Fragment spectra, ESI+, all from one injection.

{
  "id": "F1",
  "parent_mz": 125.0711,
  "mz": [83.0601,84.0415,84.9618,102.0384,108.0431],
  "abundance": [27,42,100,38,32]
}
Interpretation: Ion formula probably C6H9N2O+. Observed at 6.1 min.

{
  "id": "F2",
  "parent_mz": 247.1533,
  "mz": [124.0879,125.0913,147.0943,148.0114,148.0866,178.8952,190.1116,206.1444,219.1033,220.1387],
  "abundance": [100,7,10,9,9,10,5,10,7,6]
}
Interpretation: Formula candidates: C12H23O5+ 0.08. Observed at 7.8 min.

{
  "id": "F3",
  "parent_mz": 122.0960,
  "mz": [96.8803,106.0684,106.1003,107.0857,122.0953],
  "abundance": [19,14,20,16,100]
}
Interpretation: Ion formula C8H12N+; adduct and structure open. A better scan would help confirm this. Observed at 10.4 min.

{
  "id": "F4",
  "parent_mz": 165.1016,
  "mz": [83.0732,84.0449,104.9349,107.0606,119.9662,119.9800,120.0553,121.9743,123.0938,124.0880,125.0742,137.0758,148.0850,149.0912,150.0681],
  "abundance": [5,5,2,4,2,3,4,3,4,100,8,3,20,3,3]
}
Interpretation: Formula candidates: C9H13N2O+ 0.20. Observed at 8.7 min.

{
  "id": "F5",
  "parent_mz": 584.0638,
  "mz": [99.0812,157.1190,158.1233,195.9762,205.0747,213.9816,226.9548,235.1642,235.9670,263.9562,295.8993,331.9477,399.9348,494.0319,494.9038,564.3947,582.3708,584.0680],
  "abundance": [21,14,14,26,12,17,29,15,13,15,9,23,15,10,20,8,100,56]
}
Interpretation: Small ions: 99.0812 C6H11O+. Observed at 9.5 min.

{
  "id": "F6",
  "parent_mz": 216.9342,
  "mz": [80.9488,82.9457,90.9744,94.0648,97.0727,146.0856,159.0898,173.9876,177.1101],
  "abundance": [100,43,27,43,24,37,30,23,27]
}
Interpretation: Reads as inorganic or metal-containing ion. A better scan would help confirm this. (p = 0.65). Observed at 10.1 min.

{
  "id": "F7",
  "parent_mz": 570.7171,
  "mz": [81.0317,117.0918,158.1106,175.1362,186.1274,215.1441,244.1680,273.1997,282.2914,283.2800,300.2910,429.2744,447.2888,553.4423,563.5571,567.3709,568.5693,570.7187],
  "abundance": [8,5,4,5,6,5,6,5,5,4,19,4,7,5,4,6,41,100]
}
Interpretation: Small ions: 117.0918 C6H13O2+. Observed at 8.6 min.

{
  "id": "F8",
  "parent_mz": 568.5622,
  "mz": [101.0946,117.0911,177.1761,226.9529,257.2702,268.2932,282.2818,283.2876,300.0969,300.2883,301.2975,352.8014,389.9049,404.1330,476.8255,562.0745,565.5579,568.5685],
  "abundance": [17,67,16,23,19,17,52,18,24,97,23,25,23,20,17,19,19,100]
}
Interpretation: Ion formula probably C36H74NO3+. A better scan would help confirm this. Observed at 8.6 min.

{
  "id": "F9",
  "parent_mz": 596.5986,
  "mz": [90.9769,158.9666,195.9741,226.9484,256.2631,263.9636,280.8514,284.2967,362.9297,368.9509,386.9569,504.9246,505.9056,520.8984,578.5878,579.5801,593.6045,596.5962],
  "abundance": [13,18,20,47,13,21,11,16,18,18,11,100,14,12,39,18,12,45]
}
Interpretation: Ion formula probably C38H78NO3+. Some main peaks are unassigned, so the spectrum may be mixed. Observed at 9.8 min.

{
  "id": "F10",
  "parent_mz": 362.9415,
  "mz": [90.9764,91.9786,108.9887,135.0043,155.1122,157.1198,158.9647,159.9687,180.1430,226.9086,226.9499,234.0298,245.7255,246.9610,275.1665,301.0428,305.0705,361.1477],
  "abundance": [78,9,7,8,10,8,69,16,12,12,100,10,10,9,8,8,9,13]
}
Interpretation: Reads as inorganic or metal-containing ion. A better scan would help confirm this. (p = 0.60). Observed at 9.5 min.

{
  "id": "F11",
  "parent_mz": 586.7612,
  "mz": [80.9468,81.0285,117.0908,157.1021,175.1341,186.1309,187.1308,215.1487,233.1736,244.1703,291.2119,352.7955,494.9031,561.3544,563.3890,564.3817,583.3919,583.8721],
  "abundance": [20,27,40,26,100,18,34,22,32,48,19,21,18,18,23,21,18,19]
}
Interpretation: Small ions: 157.1021 C12H13+. Observed at 8.9 min.

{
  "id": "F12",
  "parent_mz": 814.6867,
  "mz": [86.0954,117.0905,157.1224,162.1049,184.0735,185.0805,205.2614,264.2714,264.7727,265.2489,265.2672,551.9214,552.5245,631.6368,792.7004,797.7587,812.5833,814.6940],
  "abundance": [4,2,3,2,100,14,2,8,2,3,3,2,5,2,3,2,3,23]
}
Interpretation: A weak lead: SM 42:2;O2, C47H93N2O6P, [M+H]+. The selected precursor is its M+1 isotope peak. (p = 0.67). Observed at 6.8 min.

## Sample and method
MS platform: impact
Run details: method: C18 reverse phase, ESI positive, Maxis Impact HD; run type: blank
Study: Malawi Legume Study
Tags: Stool, metabolomics
